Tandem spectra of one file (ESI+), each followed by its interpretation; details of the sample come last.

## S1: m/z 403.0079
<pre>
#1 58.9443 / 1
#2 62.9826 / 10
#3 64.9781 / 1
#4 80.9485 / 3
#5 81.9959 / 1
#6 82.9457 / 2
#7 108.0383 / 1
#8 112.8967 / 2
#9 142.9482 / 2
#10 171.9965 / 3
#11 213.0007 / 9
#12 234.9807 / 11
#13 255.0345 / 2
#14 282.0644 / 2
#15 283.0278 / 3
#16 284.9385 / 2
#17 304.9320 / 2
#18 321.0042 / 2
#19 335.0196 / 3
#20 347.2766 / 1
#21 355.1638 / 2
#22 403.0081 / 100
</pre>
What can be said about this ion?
Likely inorganic or metal-containing ion. Retention time: 22 s.

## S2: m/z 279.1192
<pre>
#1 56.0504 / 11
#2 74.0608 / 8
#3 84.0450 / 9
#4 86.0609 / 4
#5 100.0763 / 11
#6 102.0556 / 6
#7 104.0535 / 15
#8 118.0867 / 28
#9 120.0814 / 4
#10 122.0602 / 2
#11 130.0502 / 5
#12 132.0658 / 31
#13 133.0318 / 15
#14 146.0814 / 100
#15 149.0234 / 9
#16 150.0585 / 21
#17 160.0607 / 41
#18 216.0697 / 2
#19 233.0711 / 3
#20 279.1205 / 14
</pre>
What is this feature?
[M+H]+ of C10H18N2O7, probably Hydroxyethylethylenediaminetriacetic acid, O=C(O)CN(CCO)CCN(CC(=O)O)CC(=O)O. Class: Carboxylic acids and derivatives. Retention time: 30 s.
Structure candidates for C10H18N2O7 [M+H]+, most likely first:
78% Hydroxyethylethylenediaminetriacetic acid, O=C(O)CN(CCO)CCN(CC(=O)O)CC(=O)O
22% something else
Fragment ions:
56.0504: C3H6N+
74.0608: C3H8NO+
84.0450: C4H6NO+ loss of C6H13NO6
86.0609: C4H8NO+ loss of C6H11NO6
100.0763: C5H10NO+ loss of C5H9NO6
102.0556: C4H8NO2+ loss of C6H11NO5
118.0867: C5H12NO2+ loss of C5H7NO5
130.0502: C5H8NO3+ loss of C5H11NO4
132.0658: C5H10NO3+ (*CN(CCO)CC(=O)O)
146.0814: C6H12NO3+ (*CCN(CCO)CC(=O)O)
149.0234: C8H5O3+ loss of C2H14N2O4
160.0607: C6H10NO4+ (*CCN(CC(=O)O)CC(=O)O)
279.1205: C10H19N2O7+ (precursor)

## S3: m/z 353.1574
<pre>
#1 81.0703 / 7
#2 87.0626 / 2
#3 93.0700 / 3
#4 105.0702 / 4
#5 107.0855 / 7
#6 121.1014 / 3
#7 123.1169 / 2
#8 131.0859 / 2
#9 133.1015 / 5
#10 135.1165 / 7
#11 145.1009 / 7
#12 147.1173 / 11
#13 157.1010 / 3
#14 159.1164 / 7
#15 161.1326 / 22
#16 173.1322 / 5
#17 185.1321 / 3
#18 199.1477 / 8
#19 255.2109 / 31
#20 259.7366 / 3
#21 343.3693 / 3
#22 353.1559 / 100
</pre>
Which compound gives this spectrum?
Small ions: 147.1173 C11H15+, 133.1015 C10H13+, 131.0859 C10H11+, 123.1169 C9H15+, 121.1014 C9H13+, 107.0855 C8H11+, 105.0702 C8H9+, 93.0700 C7H9+, 81.0703 C6H9+. Retention time: 264 s.

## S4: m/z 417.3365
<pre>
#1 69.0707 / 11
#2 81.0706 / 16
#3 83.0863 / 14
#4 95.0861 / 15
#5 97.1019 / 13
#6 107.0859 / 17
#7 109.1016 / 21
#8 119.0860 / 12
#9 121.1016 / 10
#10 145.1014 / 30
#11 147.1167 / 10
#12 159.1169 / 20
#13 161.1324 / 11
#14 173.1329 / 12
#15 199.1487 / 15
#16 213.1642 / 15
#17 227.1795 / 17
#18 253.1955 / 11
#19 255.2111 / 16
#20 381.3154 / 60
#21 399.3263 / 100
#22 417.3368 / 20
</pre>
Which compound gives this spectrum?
C27H45O3+; most likely C27H48O5 as [M+H-2H2O]+. No structure assigned. Class: Steroids and steroid derivatives. Retention time: 278 s.
Structure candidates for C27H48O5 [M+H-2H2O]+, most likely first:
6% CC(CO)CC(O)CC(C)C1CCC2C3C(O)CC4CC(O)CCC4(C)C3CC(O)C12C
5% Latimerol, CC(CCCC(CO)CO)C1CCC2C3C(O)CC4CC(O)CCC4(C)C3CC(O)C12C
4% 5beta-Bufol, CC(CCCC(C)(O)CO)C1CCC2C3C(O)CC4CC(O)CCC4(C)C3CC(O)C12C
85% something else
Fragment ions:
69.0707: C5H9+
81.0706: C6H9+
83.0863: C6H11+
95.0861: C7H11+
97.1019: C7H13+
107.0859: C8H11+
109.1016: C8H13+
119.0860: C9H11+
121.1016: C9H13+
145.1014: C11H13+
147.1167: C11H15+
159.1169: C12H15+
161.1324: C12H17+
173.1329: C13H17+
199.1487: C15H19+
213.1642: C16H21+
227.1795: C17H23+ loss of C10H22O3
255.2111: C19H27+ loss of C8H18O3
399.3263: C27H43O2+ loss of H2O
417.3368: C27H45O3+ (precursor)

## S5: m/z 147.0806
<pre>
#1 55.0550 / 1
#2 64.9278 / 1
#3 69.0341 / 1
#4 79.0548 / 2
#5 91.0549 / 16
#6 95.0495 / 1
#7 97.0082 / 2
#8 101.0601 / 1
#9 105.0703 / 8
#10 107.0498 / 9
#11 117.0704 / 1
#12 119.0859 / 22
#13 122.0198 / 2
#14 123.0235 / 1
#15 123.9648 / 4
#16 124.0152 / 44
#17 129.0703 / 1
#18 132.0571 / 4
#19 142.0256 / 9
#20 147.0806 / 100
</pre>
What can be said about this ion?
Ion formula C10H11O+; adduct and structure open. Retention time: 279 s.

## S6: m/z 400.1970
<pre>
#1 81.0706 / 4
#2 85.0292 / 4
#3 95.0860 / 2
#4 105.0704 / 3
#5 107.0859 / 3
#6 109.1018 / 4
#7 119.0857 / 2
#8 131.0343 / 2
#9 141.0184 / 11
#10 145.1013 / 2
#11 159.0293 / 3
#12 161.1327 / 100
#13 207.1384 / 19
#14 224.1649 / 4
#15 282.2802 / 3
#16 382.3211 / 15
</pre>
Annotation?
Tentatively CC(C)Cc1ccc(C(C)C(=O)OC2OC(C(=O)O)C(O)C(O)C2O)cc1 or a related isomer (C19H26O8, [M+NH4]+). Class: Organooxygen compounds. Retention time: 279 s.
Structure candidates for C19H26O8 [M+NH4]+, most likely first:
68% CC(C)Cc1ccc(C(C)C(=O)OC2OC(C(=O)O)C(O)C(O)C2O)cc1
32% something else
Fragment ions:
85.0292: C4H5O2+
109.1018: C8H13+
141.0184: C6H5O4+
161.1327: C12H17+
207.1384: C13H19O2+ loss of C6H11NO6
224.1649: C13H22NO2+ loss of C6H8O6

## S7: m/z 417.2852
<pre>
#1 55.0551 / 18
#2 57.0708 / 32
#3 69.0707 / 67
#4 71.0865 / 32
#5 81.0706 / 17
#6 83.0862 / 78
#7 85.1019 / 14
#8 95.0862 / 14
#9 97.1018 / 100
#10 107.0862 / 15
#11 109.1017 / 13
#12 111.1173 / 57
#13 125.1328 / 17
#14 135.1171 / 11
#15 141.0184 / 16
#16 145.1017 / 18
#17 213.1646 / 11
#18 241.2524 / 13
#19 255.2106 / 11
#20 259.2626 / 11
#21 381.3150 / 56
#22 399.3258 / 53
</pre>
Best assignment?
Ion formula probably C22H41O7+. Retention time: 280 s.
Fragment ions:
55.0551: C4H7+
57.0708: C4H9+
69.0707: C5H9+
71.0865: C5H11+
81.0706: C6H9+
83.0862: C6H11+
85.1019: C6H13+
95.0862: C7H11+
97.1018: C7H13+
107.0862: C8H11+
109.1017: C8H13+
111.1173: C8H15+
125.1328: C9H17+
135.1171: C10H15+
141.0184: C6H5O4+
145.1017: C11H13+
213.1646: C16H21+

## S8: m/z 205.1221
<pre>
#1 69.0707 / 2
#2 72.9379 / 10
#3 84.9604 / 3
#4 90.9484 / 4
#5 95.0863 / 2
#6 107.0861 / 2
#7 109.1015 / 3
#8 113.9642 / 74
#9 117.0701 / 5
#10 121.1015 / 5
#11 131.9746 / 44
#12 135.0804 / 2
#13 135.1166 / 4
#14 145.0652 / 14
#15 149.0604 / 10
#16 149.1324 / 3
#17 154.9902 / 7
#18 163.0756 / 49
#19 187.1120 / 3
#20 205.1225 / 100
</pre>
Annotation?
Ion formula probably C13H17O2+. Retention time: 334 s.

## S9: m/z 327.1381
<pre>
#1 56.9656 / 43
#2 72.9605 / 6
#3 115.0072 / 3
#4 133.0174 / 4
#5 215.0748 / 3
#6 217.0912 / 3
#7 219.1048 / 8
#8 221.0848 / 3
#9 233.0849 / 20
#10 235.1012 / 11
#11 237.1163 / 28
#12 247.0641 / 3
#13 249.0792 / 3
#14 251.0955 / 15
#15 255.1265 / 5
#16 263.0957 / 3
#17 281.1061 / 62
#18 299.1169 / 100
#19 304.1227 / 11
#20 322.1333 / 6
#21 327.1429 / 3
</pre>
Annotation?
Reads as calcium adduct ion (CaC17H23N2O2+). Retention time: 339 s.

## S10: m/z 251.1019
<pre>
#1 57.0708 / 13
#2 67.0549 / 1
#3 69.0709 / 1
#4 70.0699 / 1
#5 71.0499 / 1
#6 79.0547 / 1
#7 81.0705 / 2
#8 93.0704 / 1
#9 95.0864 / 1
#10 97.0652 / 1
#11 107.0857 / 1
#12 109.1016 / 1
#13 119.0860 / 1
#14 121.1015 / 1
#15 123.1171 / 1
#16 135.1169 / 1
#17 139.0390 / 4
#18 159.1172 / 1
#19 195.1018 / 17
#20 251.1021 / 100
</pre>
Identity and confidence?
Small ions: 139.0390 C7H7O3+, 121.1015 C9H13+, 109.1016 C8H13+, 107.0857 C8H11+, 95.0864 C7H11+, 93.0704 C7H9+, 81.0705 C6H9+. Retention time: 340 s.

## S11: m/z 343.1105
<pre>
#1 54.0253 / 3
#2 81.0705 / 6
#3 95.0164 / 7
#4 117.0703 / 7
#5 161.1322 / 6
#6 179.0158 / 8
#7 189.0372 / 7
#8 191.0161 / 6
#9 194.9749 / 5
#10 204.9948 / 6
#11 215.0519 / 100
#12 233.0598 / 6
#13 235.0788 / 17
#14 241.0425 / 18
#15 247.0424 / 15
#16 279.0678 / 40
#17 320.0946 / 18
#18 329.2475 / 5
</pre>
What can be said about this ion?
Small ions: 117.0703 C9H9+, 81.0705 C6H9+. Retention time: 340 s.

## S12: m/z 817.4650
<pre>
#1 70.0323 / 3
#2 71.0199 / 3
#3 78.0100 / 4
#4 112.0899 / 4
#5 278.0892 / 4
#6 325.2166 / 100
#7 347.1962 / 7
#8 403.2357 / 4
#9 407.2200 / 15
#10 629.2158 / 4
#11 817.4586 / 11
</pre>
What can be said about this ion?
C50H66NaO8+; most likely C50H66O8 as [M+Na]+. No structure assigned. Retention time: 480 s.
Structure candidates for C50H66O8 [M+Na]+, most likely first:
51% CC(C)(C)c1cc(C(C)(CC(=O)OCCOC(=O)CC(C)(c2ccc(O)c(C(C)(C)C)c2)c2ccc(O)c(C(C)(C)C)c2)c2ccc(O)c(C(C)(C)C)c2)ccc1O
8% CC(C)(C)c1cc(O)ccc1C(C)(CC(=O)OCCOC(=O)CC(C)(c1ccc(O)cc1C(C)(C)C)c1ccc(O)cc1C(C)(C)C)c1ccc(O)cc1C(C)(C)C
41% something else
Fragment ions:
325.2166: C22H29O2+
407.2200: C24H32NaO4+
817.4586: C50H66NaO8+ (precursor)

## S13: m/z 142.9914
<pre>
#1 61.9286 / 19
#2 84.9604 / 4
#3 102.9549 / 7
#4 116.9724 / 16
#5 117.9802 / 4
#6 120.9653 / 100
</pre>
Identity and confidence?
Likely inorganic or metal-containing ion. Retention time: 715 s.

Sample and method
Sample origin: Homo sapiens
Instrument: Q Exactive
Material: blood plasma
Method: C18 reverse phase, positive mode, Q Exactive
Extract: methanol-water (4:1)
Clinical group: Alzheimer's disease or chronic illness
Dataset: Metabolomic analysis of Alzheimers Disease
Tags: Alzheimer's, Plasma, CSF
